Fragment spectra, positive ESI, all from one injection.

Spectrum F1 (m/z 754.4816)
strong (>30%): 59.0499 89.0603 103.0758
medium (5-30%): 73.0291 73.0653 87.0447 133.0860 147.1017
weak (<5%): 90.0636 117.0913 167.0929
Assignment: Fragments with one fitting formula: 103.0758 C5H11O2+, 89.0603 C4H9O2+, 87.0447 C4H7O2+, 73.0653 C4H9O+, 73.0291 C3H5O2+, 59.0499 C3H7O+. No confident formula. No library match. Elutes at 5.4 min.

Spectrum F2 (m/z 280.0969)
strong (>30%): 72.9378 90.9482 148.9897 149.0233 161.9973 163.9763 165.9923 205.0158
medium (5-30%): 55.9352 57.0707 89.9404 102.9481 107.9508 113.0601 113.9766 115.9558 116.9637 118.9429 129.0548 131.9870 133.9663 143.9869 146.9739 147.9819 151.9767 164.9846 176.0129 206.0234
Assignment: Likely metal adduct ion. Elutes at 5.4 min.

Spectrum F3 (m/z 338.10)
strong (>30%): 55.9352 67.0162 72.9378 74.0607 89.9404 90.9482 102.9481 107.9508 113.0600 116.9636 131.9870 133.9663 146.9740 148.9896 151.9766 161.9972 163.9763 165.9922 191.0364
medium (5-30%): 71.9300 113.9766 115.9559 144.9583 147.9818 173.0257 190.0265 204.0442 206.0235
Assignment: Probably not a sample metabolite as such: iron adduct ion, FeC10H24N3O6+. Elutes at 5.4 min.

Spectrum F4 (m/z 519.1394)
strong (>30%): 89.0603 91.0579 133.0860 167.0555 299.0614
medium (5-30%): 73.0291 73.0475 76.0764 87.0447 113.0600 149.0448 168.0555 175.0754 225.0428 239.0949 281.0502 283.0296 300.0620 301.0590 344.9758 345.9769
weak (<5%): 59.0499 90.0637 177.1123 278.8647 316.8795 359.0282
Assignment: Likely metal adduct ion. Elutes at 5.4 min.

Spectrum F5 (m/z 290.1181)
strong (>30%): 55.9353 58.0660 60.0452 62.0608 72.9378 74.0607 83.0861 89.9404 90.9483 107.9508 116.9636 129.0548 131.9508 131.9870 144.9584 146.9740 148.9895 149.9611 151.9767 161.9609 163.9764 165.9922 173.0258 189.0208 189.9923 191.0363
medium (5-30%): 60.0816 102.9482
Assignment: Probably not a sample metabolite as such: iron adduct ion, FeC13H25NONa+. Elutes at 5.4 min.

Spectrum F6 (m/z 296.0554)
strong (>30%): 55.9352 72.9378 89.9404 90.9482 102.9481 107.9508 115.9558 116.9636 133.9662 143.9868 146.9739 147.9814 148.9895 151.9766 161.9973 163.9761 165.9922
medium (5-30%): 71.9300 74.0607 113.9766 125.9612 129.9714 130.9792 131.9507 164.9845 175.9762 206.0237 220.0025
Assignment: Likely inorganic or metal-containing ion. Elutes at 5.4 min.

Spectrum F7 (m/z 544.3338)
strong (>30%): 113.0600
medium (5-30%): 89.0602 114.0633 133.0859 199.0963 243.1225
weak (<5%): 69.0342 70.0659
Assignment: Fragments with one fitting formula: 113.0600 C6H9O2+, 89.0602 C4H9O2+. No confident formula. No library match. Elutes at 5.4 min.

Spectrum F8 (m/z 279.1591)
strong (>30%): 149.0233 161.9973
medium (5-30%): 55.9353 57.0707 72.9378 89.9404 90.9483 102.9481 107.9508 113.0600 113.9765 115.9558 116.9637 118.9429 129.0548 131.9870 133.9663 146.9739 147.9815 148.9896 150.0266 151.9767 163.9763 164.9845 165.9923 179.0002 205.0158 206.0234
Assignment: Fragments with one fitting formula: 129.0548 C6H9O3+, 113.0600 C6H9O2+, 57.0707 C4H9+. No confident formula. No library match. Elutes at 5.4 min.

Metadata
Organism or sample type: Theonella swinhoei
Instrument: Q Exactive
Preparation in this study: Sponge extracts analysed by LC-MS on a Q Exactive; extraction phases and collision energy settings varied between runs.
Study: Theonella swinhoei (white chemotype)
